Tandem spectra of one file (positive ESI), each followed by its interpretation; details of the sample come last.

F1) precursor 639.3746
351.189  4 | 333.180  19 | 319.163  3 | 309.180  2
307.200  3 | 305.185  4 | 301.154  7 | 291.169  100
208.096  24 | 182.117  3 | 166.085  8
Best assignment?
Fragments with one fitting formula: 166.085 C9H12NO2+. Tentative formulas, best first: C35H51N4O7+, score 0.30. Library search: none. RT 8.3 min.

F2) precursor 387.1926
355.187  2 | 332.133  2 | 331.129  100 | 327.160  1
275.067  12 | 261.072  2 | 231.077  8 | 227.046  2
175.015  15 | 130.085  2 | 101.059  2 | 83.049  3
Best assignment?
Mass differences fit C4H8 to 331.129. Tentative formulas, best first: C19H32O6P+, score 0.63; C24H28NaO3+, score 0.12. Top candidate: [M+H]+ of C19H31O6P. Under C19H32O6P+: assigned ions: 331.129 C15H24O6P+, 275.067 C11H16O6P+, 231.077 C10H16O4P+, 175.015 C6H8O4P+. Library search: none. RT 8.4 min.

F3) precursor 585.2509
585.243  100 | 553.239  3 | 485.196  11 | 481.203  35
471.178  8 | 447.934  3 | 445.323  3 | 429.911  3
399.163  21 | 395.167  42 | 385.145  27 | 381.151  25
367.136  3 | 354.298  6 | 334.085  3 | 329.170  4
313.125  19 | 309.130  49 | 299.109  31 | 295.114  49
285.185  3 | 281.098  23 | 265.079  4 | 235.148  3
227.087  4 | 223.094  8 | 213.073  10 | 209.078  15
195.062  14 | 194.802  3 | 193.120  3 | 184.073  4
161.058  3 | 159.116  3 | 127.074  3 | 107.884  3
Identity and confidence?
Fragments with one fitting formula: 159.116 C12H15+, 127.074 C7H11O2+. Formula: undetermined. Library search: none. RT 8.5 min.

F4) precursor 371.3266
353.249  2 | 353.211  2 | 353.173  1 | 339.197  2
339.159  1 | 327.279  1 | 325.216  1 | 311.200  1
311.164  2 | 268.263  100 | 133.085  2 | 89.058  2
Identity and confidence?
The ion is C21H43N2O3+. A better scan would help confirm this. (p = 0.97). RT 8.5 min.
Assigned peaks: 268.263 C17H34NO+

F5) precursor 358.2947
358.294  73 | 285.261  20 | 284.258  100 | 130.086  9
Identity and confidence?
Ion formula probably C20H40NO4+. (p = 0.71). RT 8.6 min.
Assigned peaks: 130.086 C6H12NO2+; 284.258 C17H34NO2+ (loss of C3H6O2); 358.294 C20H40NO4+ precursor

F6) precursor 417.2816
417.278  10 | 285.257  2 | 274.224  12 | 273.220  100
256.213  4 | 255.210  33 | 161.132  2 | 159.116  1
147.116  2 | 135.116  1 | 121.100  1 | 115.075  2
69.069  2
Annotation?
Likely formula C20H42O7 ([M+Na]+, ion C20H42NaO7+). Class: Organooxygen compounds. Another ion of the same compound would help confirm this. (p = 0.89). RT 8.6 min.
Assigned peaks: 273.220 C19H29O+; 417.278 C20H42NaO7+ precursor

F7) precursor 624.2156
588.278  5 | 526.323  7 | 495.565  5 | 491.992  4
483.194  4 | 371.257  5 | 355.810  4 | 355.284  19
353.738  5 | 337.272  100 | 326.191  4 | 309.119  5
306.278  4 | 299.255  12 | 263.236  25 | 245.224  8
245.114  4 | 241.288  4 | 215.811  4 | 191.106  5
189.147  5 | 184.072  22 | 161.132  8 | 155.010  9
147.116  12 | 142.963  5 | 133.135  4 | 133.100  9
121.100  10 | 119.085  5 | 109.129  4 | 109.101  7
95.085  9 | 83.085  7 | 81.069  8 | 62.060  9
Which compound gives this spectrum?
Fragments with one fitting formula: 161.132 C12H17+, 147.116 C11H15+, 121.100 C9H13+, 109.101 C8H13+, 81.069 C6H9+, 62.060 C2H8NO+. Formula: undetermined. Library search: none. RT 8.6 min.

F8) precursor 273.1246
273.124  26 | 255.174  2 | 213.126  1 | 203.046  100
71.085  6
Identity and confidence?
Ion formula probably C15H22KO2+. Another ion of the same compound would help confirm this. (p = 0.69). RT 8.8 min.
Assigned peaks: 71.085 C5H11+; 203.046 C10H12KO2+ (loss of C5H10); 273.124 C15H22KO2+ precursor

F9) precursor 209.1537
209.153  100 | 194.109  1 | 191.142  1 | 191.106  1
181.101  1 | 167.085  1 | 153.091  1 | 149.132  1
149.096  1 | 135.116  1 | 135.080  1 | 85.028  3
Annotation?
Likely formula C13H20O2 ([M+H]+, ion C13H21O2+). (p = 0.87). RT 8.9 min.
Assigned peaks: 85.028 C4H5O2+; 135.080 C9H11O+ (loss of C4H10O); 135.116 C10H15+ (loss of C3H6O2); 149.096 C10H13O+ (loss of C3H8O); 149.132 C11H17+ (loss of C2H4O2); 153.091 C9H13O2+ (loss of C4H8); 191.142 C13H19O+ (loss of H2O); 209.153 C13H21O2+ precursor

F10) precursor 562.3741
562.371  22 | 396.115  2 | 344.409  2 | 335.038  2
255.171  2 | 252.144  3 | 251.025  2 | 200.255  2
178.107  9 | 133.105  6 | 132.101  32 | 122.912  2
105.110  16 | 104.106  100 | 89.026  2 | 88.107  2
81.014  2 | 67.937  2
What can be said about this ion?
Likely LDGCC 22:6, CCC=CCC=CCC=CCC=CCC=CCC=CCCC(=O)OCC(O)COC(OCC[N+](C)(C)C)C(=O)[O-] or a close isomer (C32H51NO7, [M+H]+). (p = 0.79). RT 8.9 min.
Assigned peaks: 104.106 C5H14NO+; 132.101 C6H14NO2+; 178.107 C7H16NO4+; 562.371 C32H52NO7+ precursor
Possible structures for C32H51NO7 [M+H]+ (probability): LDGCC 22:6, CCC=CCC=CCC=CCC=CCC=CCC=CCCC(=O)OCC(O)COC(OCC[N+](C)(C)C)C(=O)[O-], p=0.79; other, p=0.21

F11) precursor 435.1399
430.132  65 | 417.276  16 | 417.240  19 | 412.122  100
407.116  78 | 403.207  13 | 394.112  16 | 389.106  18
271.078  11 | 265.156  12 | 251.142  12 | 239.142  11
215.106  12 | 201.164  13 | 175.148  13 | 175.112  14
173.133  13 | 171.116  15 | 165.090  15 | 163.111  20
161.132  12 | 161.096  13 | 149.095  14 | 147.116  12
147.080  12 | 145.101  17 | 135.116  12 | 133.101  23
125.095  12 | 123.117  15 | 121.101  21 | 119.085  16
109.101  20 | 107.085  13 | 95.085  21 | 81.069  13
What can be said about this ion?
Fragments with one fitting formula: 171.116 C13H15+, 165.090 C10H13O2+, 163.111 C11H15O+, 161.132 C12H17+, 149.095 C10H13O+, 147.116 C11H15+, 145.101 C11H13+, 135.116 C10H15+, 133.101 C10H13+, 125.095 C8H13O+, 123.117 C9H15+, 121.101 C9H13+, 119.085 C9H11+, 109.101 C8H13+, 107.085 C8H11+, 95.085 C7H11+, 81.069 C6H9+. Formula: undetermined. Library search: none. RT 9.0 min.

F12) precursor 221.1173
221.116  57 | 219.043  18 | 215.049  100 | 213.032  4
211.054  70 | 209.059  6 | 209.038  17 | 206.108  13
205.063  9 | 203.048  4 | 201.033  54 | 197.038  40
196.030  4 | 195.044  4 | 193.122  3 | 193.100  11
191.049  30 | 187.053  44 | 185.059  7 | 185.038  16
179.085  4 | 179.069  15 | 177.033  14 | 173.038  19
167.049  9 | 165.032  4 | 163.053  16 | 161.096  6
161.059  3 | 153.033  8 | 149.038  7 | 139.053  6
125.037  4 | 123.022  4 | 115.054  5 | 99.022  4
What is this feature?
The ion is C13H17O3+. A better scan would help confirm this. RT 9.0 min.

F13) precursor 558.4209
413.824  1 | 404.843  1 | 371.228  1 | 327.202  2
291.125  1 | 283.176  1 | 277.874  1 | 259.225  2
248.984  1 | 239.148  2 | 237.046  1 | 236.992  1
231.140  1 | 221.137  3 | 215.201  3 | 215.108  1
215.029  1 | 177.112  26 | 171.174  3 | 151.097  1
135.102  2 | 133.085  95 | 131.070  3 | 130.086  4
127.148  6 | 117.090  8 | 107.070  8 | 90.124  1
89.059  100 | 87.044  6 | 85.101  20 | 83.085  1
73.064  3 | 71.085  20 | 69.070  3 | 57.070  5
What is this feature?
Tentatively CCCCCCCCCOCCOCCOCCOCCOCCOCCOCCOCCOCCO (C27H56O10, [M+NH4]+). Class: Organooxygen compounds. (p = 0.54). RT 9.1 min.
Assigned peaks: 57.070 C4H9+; 71.085 C5H11+; 85.101 C6H13+; 87.044 C4H7O2+; 89.059 C4H9O2+; 107.070 C4H11O3+; 117.090 C6H13O2+; 127.148 C9H19+; 133.085 C6H13O3+; 177.112 C8H17O4+
Possible structures for C27H56O10 [M+NH4]+ (probability): CCCCCCCCCOCCOCCOCCOCCOCCOCCOCCOCCOCCO, p=0.54; other, p=0.46

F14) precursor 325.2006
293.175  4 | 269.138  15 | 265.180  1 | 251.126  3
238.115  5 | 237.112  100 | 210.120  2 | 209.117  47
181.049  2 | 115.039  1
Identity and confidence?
Likely formula C18H28O5 ([M+H]+, ion C18H29O5+). (p = 0.82). RT 9.1 min.
Assigned peaks: 209.117 C12H17O3+; 237.112 C13H17O4+ (loss of C5H12O); 269.138 C14H21O5+ (loss of C4H8)

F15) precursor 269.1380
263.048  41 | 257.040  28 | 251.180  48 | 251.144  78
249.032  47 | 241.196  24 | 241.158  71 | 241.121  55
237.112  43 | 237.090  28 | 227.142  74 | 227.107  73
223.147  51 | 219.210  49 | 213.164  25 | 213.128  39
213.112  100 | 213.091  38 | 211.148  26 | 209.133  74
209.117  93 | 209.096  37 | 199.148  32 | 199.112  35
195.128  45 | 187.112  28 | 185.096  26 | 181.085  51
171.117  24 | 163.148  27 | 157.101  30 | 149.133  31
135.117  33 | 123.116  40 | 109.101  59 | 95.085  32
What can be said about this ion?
Ion formula probably C14H21O5+. A better scan would help confirm this. RT 9.1 min.

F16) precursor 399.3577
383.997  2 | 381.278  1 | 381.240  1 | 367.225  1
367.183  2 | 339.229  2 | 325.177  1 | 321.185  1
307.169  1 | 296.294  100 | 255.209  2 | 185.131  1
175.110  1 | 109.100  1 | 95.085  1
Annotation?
Likely formula C23H46N2O3 ([M+H]+, ion C23H47N2O3+). Class: Carboxylic acids and derivatives. A better scan would help confirm this. (p = 0.90). RT 9.2 min.
Assigned peaks: 296.294 C19H38NO+
Possible structures for C23H46N2O3 [M+H]+ (probability): pendecamaine, CCCCCCCCCCCCCCCC(=O)NCCC[N+](C)(C)CC(=O)[O-], p=0.46; other, p=0.54

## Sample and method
Source given for the study: environmental samples
MS platform: LTQ Orbitrap Elite
Material: seawater or river water
Setting: surf zone
Latitude and longitude as deposited: 32.58 N, 117.13 W
Extract: PPL solid-phase extraction
Site: Imperial Beach
Method: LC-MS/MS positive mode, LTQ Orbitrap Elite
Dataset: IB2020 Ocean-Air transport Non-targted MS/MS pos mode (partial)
